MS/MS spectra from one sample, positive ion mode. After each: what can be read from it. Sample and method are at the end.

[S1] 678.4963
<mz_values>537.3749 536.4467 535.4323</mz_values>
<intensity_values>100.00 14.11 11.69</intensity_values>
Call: Best ion formula, uncertain: C36H71NO8P+. What was isolated is the M+2 isotope of that ion. RT 1081 s.

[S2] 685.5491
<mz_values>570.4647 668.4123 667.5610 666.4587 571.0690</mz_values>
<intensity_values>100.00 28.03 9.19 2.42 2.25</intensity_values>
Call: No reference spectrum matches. Tentative formulas, best first: C42H73N2O5+ 0.11; C40H78O6P+ 0.09. RT 1028 s.

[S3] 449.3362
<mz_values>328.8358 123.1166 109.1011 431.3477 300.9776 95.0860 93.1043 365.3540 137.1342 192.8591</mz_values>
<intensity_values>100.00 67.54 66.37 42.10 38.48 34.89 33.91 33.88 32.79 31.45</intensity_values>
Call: Best ion formula, uncertain: C26H45N2O4+. This scan alone may not settle the call. RT 1073 s.

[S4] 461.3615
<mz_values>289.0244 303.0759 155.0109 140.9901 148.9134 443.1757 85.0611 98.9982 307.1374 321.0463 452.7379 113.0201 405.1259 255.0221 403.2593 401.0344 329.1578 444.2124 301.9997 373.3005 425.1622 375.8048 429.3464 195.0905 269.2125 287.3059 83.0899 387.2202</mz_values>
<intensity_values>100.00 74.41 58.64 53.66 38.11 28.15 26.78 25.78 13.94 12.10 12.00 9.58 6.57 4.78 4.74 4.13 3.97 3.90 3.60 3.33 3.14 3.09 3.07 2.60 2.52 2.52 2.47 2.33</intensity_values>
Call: Ion formula C29H49O4+; adduct and structure open. This scan alone may not settle the call. Some main peaks are unassigned, so the spectrum may be mixed. RT 1035 s.

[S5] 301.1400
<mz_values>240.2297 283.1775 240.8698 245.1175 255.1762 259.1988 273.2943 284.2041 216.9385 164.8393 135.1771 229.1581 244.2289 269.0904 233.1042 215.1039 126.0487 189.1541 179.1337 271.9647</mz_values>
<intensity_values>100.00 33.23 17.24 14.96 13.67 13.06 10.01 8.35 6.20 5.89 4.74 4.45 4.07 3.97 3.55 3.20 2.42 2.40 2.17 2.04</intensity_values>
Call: Best ion formula, uncertain: C16H22NaO4+. This scan alone may not settle the call. RT 1076 s.

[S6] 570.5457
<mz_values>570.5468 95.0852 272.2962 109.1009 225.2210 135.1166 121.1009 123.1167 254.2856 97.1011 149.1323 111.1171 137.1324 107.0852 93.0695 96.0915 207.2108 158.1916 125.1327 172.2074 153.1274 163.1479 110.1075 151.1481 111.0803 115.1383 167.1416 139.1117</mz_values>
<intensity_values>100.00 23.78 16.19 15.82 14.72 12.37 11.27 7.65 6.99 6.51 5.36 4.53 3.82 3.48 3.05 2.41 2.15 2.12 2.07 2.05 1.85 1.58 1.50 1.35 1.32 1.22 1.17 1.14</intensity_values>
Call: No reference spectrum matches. Formula: undetermined. By mass alone: 163.1479 C12H19+, 153.1274 C10H17O+, 151.1481 C11H19+, 149.1323 C11H17+, 137.1324 C10H17+, 135.1166 C10H15+, 125.1327 C9H17+, 123.1167 C9H15+, 121.1009 C9H13+, 111.1171 C8H15+, 111.0803 C7H11O+, 109.1009 C8H13+, 107.0852 C8H11+, 97.1011 C7H13+, 95.0852 C7H11+, 93.0695 C7H9+. RT 1026 s.

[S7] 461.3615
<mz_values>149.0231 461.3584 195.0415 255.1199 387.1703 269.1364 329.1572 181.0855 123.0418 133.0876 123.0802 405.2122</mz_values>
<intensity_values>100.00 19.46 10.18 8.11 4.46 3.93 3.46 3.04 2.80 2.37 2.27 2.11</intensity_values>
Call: Tentatively 1-O-decyl 2-O-(9-methyldecyl) benzene-1,2-dicarboxylate, CCCCCCCCCCOC(=O)c1ccccc1C(=O)OCCCCCCCCC(C)C or a related isomer (C29H48O4, [M+H]+). This scan alone may not settle the call. RT 1034 s.
Annotated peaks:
  461.3584 = precursor
  149.0231 = C8H5O3+
Candidates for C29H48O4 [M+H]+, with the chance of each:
  1-O-decyl 2-O-undecyl benzene-1,2-dicarboxylate, CCCCCCCCCCCOC(=O)c1ccccc1C(=O)OCCCCCCCCCC (22%)
  CCCCCCCCCCCCCCOC(=O)c1ccccc1C(=O)OC(C(C)C)C(C)C (4%)
  2-O-heptan-2-yl 1-O-tetradecyl benzene-1,2-dicarboxylate, CCCCCCCCCCCCCCOC(=O)c1ccccc1C(=O)OC(C)CCCCC (3%)
  1-O-decyl 2-O-(9-methyldecyl) benzene-1,2-dicarboxylate, CCCCCCCCCCOC(=O)c1ccccc1C(=O)OCCCCCCCCC(C)C (3%)
  something else (68%)

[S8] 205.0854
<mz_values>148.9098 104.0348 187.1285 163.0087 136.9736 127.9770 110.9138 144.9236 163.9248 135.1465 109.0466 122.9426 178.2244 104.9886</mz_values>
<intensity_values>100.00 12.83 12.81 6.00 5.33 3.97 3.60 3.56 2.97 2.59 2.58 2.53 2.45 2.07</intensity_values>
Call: Best ion formula, uncertain: C12H13O3+. This scan alone may not settle the call. Some main peaks are unassigned, so the spectrum may be mixed. RT 1029 s.

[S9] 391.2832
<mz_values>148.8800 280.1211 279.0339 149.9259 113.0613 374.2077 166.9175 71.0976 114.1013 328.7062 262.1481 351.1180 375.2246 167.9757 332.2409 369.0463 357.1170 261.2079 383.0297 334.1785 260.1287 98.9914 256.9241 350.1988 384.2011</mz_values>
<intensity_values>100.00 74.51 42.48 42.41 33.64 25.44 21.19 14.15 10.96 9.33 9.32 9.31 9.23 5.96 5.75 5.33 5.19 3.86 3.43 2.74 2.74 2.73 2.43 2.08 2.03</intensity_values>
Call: Best ion formula, uncertain: C24H39O4+. Some main peaks are unassigned, so the spectrum may be mixed. RT 1061 s.

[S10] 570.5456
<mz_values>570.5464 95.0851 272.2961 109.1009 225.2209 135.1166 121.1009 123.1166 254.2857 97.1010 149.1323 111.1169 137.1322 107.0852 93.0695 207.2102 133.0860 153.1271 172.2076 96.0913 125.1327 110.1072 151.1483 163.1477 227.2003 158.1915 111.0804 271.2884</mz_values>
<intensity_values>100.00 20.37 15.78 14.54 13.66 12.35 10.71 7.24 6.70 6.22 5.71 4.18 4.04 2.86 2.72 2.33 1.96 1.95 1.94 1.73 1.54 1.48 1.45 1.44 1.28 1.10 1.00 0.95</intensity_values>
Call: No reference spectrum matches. Formula: undetermined. By mass alone: 163.1477 C12H19+, 153.1271 C10H17O+, 151.1483 C11H19+, 149.1323 C11H17+, 137.1322 C10H17+, 135.1166 C10H15+, 133.0860 C6H13O3+, 125.1327 C9H17+, 123.1166 C9H15+, 121.1009 C9H13+, 111.1169 C8H15+, 109.1009 C8H13+, 107.0852 C8H11+, 97.1010 C7H13+, 95.0851 C7H11+, 93.0695 C7H9+. RT 1040 s.

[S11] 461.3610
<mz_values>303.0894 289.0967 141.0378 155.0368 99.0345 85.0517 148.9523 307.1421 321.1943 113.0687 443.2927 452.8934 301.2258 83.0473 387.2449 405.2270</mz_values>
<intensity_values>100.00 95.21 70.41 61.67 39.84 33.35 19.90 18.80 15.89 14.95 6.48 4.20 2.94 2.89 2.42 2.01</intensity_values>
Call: Best ion formula, uncertain: C29H49O4+. This scan alone may not settle the call. Some main peaks are unassigned, so the spectrum may be mixed. RT 1015 s.

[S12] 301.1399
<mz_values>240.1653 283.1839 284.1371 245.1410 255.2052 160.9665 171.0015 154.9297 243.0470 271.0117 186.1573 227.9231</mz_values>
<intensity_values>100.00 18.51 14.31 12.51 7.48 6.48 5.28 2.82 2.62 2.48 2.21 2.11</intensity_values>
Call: Ion formula C16H22NaO4+; adduct and structure open. This ion alone may not settle the call. RT 1053 s.

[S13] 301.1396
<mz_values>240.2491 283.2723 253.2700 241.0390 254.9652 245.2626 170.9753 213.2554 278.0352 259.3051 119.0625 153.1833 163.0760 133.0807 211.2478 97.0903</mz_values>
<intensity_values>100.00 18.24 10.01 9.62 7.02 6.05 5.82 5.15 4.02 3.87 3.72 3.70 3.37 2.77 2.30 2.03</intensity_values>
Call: Ion formula C16H22NaO4+; adduct and structure open. This ion alone may not settle the call. RT 1015 s.

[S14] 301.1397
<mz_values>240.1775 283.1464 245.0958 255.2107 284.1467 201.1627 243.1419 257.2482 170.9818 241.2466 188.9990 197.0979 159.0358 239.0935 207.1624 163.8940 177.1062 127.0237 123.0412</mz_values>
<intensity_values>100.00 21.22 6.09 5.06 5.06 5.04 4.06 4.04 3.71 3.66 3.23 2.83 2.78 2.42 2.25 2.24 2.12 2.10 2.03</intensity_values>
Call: Ion formula C16H22NaO4+; adduct and structure open. This ion alone may not settle the call. RT 1043 s.

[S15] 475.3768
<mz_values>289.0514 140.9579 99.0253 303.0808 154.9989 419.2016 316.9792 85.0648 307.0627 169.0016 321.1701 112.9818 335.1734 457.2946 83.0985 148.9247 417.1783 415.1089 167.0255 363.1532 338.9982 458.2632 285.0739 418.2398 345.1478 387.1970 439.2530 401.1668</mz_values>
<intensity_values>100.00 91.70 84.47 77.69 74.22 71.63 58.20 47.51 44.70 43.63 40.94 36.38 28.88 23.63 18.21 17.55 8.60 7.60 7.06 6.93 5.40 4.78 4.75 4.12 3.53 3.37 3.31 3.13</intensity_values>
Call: Best ion formula, uncertain: C30H51O4+. This scan alone may not settle the call. Some main peaks are unassigned, so the spectrum may be mixed. RT 1032 s.

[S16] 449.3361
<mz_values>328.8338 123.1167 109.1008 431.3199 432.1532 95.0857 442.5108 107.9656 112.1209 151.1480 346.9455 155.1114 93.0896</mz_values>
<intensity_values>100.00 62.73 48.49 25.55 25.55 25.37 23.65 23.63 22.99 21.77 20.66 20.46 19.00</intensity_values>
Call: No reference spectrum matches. Formula: undetermined. By mass alone: 151.1480 C11H19+, 123.1167 C9H15+, 109.1008 C8H13+, 95.0857 C7H11+. RT 1050 s.

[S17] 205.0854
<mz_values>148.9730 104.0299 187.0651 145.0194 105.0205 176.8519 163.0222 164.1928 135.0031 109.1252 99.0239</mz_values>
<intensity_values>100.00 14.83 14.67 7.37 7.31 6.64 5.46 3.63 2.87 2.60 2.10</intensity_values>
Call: Best ion formula, uncertain: C12H13O3+. This scan alone may not settle the call. Some main peaks are unassigned, so the spectrum may be mixed. RT 1068 s.

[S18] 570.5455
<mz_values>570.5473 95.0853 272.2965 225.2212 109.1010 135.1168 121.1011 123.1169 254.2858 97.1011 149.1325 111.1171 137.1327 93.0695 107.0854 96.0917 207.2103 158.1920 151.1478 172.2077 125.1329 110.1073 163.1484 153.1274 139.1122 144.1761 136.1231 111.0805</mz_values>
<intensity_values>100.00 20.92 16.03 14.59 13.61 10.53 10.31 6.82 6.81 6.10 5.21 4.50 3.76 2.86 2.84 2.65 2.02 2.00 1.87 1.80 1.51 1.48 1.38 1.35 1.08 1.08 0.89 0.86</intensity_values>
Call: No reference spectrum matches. Formula: undetermined. By mass alone: 163.1484 C12H19+, 153.1274 C10H17O+, 151.1478 C11H19+, 149.1325 C11H17+, 137.1327 C10H17+, 135.1168 C10H15+, 125.1329 C9H17+, 123.1169 C9H15+, 121.1011 C9H13+, 111.1171 C8H15+, 109.1010 C8H13+, 107.0854 C8H11+, 97.1011 C7H13+, 95.0853 C7H11+, 93.0695 C7H9+. RT 1017 s.

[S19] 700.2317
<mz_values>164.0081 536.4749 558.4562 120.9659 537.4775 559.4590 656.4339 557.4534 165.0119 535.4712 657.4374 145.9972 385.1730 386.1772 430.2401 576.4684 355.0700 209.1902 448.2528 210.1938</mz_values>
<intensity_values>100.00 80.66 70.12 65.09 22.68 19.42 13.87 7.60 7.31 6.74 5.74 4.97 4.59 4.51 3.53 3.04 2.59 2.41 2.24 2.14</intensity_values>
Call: Likely siloxane background ion. This scan alone may not settle the call. RT 1086 s.

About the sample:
Source: Homo sapiens
Acquired on: LTQ Velos ETD
This injection: material: cerebrospinal fluid; method: lipidomics LC-MS/MS positive mode; clinical group: undiagnosed disease patient or family member
Title: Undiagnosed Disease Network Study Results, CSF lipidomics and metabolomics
